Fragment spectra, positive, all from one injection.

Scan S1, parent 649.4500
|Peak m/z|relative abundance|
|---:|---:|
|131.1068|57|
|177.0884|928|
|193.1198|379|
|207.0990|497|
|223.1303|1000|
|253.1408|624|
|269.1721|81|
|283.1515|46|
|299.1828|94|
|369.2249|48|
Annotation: Best ion formula, uncertain: C32H66NaO11+. This ion alone may not settle the call. Retention time: 7.6 min.
Peak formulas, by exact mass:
- 299.1828: C14H28NaO5+
- 269.1721: C13H26NaO4+
- 131.1068: C7H15O2+

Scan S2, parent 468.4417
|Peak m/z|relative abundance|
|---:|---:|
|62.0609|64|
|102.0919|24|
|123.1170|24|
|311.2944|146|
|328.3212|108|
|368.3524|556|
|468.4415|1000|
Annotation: [M+H]+ of C29H57NO3; probably CCCCCCCCCCCCCCCCCC(=O)OCCN1C(C)(C)CC(O)CC1(C)C or a near isomer. Likely class: Fatty Acyls. Retention time: 7.6 min.
Peak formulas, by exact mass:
- 468.4415: C29H58NO3+ (precursor)
- 368.3524: C23H46NO2+ (loss of C6H12O)
- 328.3212: C20H42NO2+ (loss of C9H16O)
- 311.2944: C20H39O2+ (loss of C9H19NO)
- 123.1170: C9H15+
- 102.0919: C5H12NO+
- 62.0609: C2H8NO+
Ranked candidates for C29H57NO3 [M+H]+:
- CCCCCCCCCCCCCCCCCC(=O)OCCN1C(C)(C)CC(O)CC1(C)C (0.71)
- not listed (0.29)

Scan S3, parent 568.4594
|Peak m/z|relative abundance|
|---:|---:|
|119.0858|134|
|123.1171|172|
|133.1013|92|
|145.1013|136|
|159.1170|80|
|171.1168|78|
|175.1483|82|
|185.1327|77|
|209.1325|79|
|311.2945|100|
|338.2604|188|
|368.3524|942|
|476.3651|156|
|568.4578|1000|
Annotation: C33H62NO6+; most likely C33H61NO6 as [M+H]+. No structure assigned. Likely class: Fatty Acyls. A better scan would help confirm this. Retention time: 7.8 min.
Peak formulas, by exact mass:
- 568.4578: C33H62NO6+ (precursor)
- 368.3524: C23H46NO2+
- 311.2945: C20H39O2+
- 209.1325: C16H17+
- 185.1327: C14H17+
- 175.1483: C13H19+
- 171.1168: C13H15+
- 159.1170: C12H15+
- 145.1013: C11H13+
- 133.1013: C10H13+
- 123.1171: C9H15+
- 119.0858: C9H11+
Ranked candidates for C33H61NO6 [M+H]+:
- CCCCCCCCCCCCCCCCCC(=O)OCCN1C(C)(C)CC(OC(=O)CCC(=O)O)CC1(C)C (in silico) (0.18)
- not listed (0.82)

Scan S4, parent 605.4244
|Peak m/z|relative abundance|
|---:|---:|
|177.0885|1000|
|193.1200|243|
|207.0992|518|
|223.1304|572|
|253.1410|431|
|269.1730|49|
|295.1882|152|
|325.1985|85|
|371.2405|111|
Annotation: [M+Na]+ of C30H62O10; a weak lead is Polidocanol, CCCCCCCCCCCCOCCOCCOCCOCCOCCOCCOCCOCCOCCO or something close to it. This ion alone may not settle the call. Retention time: 7.8 min.
Peak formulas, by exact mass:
- 371.2405: C18H36NaO6+
- 269.1730: C13H26NaO4+

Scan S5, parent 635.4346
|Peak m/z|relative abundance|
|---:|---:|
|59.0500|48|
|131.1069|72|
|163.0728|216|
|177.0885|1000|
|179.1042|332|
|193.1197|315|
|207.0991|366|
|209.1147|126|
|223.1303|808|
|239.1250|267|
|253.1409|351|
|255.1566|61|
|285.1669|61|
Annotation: Fragments with one fitting formula: 131.1069 C7H15O2+. Formula candidates: C31H64NaO11+ (score 0.10, explains 93%). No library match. Retention time: 7.8 min.

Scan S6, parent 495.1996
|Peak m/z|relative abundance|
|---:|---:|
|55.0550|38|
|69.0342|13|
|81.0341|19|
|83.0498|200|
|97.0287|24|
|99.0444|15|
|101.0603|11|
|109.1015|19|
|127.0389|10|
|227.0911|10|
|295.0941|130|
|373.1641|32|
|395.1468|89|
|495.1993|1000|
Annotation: C26H32NaO8+; most likely C26H32O8 as [M+Na]+. No structure assigned. Retention time: 7.9 min.
Peak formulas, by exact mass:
- 495.1993: C26H32NaO8+ (precursor)
- 395.1468: C21H24NaO6+ (loss of C5H8O2)
- 373.1641: C21H25O6+ (loss of C5H7NaO2)
- 295.0941: C16H16NaO4+
- 227.0911: C11H15O5+
- 127.0389: C6H7O3+
- 109.1015: C8H13+
- 101.0603: C5H9O2+
- 99.0444: C5H7O2+
- 97.0287: C5H5O2+
- 83.0498: C5H7O+
- 81.0341: C5H5O+
- 69.0342: C4H5O+
- 55.0550: C4H7+

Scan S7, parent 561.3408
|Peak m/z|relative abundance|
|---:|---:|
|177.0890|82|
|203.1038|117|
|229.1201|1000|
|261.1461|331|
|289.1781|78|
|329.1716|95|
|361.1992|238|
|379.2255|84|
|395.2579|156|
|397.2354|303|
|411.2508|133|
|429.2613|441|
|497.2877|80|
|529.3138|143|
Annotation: C30H50NaO8+; most likely C30H50O8 as [M+Na]+. No structure assigned. This ion alone may not settle the call. Retention time: 7.9 min.
Peak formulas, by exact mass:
- 529.3138: C29H46NaO7+ (loss of CH4O)
- 429.2613: C24H38NaO5+ (loss of C6H12O3)
- 411.2508: C24H36NaO4+ (loss of C6H14O4)
- 397.2354: C23H34NaO4+ (loss of C7H16O4)
- 361.1992: C19H30NaO5+
- 289.1781: C16H26NaO3+
- 261.1461: C14H22NaO3+
- 229.1201: C13H18NaO2+
- 203.1038: C11H16NaO2+
- 177.0890: C9H14NaO2+

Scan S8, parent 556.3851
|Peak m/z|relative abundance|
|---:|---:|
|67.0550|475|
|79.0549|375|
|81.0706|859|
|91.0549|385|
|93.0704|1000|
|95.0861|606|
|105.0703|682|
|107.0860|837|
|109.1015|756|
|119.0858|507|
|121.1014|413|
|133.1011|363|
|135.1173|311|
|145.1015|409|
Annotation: C30H54NO8+; most likely C30H50O8 as [M+NH4]+. No structure assigned. Retention time: 7.9 min.
Peak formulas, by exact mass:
- 145.1015: C11H13+
- 135.1173: C10H15+
- 133.1011: C10H13+
- 121.1014: C9H13+
- 119.0858: C9H11+
- 109.1015: C8H13+
- 107.0860: C8H11+
- 105.0703: C8H9+
- 95.0861: C7H11+
- 93.0704: C7H9+
- 91.0549: C7H7+
- 81.0706: C6H9+
- 79.0549: C6H7+
- 67.0550: C5H7+
Ranked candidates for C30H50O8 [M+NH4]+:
- CCC(O)C(C)C1OC1CC(C)C=CC=C(C)C1OC(=O)CC(O)CCC(C)(O)C(OC(C)=O)CCC1C (0.10)
- 5-O-mycarosyltylactone, CCC1CC(C)C(=O)C=CC(C)=CC(C)C(CC)OC(=O)CC(O)C(C)C1OC1CC(C)(O)C(O)C(C)O1 (0.04)
- not listed (0.86)

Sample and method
Organism or sample type: Euthamia graminifolia
Instrument: Orbitrap Fusion
This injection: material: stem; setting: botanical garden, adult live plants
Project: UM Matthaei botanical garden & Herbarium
